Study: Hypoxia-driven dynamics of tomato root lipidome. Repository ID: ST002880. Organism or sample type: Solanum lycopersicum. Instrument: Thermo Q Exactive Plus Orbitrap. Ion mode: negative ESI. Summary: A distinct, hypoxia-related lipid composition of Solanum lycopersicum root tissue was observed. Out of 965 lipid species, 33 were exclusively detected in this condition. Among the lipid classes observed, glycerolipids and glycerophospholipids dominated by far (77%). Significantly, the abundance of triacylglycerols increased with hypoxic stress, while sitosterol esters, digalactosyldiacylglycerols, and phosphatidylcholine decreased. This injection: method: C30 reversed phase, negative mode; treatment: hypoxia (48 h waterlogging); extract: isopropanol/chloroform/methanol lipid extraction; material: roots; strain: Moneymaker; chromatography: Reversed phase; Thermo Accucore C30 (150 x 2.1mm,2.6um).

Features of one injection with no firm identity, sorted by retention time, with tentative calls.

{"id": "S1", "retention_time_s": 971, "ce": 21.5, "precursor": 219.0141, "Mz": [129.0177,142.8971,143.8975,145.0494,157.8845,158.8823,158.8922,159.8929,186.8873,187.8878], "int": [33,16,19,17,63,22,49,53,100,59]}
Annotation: Likely inorganic or metal-containing ion. Confidence 0.80. The spectrum may be mixed.

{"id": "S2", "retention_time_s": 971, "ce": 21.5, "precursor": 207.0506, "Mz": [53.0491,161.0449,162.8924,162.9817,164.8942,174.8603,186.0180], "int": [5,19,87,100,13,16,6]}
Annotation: Likely inorganic or metal-containing ion. Confidence 0.80. The spectrum may be mixed.

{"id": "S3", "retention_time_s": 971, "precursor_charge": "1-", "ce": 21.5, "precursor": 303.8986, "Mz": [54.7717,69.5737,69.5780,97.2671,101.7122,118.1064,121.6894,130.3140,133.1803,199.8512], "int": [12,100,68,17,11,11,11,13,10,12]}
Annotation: Likely inorganic or metal-containing ion. A better scan would help confirm this. Confidence 0.78.

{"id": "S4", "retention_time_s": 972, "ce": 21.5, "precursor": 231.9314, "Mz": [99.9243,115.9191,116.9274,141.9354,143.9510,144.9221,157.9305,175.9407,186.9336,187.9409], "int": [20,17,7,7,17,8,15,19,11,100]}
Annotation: Likely inorganic or metal-containing ion. Confidence 0.80.

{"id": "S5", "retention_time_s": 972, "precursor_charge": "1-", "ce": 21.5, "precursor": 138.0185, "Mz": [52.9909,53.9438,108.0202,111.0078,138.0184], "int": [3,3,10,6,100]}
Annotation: Likely inorganic or metal-containing ion. A better scan would help confirm this. Confidence 0.78.

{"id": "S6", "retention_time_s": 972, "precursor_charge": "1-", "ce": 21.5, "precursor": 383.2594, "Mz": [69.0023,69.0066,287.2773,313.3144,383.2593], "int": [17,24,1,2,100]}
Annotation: Ion formula probably C25H35O3-.

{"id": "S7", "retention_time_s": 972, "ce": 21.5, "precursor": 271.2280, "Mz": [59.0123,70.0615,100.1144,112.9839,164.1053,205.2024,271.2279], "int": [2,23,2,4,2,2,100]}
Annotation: Ion formula probably C16H31O3-.

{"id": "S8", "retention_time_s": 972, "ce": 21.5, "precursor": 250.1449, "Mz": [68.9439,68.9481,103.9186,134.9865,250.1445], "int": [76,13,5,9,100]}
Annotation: Likely inorganic or metal-containing ion. A better scan would help confirm this. Confidence 0.78.
